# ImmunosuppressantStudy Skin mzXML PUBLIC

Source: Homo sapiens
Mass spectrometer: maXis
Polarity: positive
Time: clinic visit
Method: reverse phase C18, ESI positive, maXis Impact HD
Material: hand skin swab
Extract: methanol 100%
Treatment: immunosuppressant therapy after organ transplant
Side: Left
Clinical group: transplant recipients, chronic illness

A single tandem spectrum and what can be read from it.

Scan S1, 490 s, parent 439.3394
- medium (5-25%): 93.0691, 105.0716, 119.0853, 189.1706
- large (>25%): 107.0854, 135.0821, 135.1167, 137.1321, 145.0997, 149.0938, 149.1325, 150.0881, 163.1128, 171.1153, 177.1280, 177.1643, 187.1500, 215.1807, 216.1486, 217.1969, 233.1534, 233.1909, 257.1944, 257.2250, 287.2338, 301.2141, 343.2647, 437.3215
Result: Low-mass fragments fit 163.1128 C11H15O+, 149.1325 C11H17+, 137.1321 C10H17+, 135.1167 C10H15+, 119.0853 C9H11+, 107.0854 C8H11+, 93.0691 C7H9+. Formula: undetermined. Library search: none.
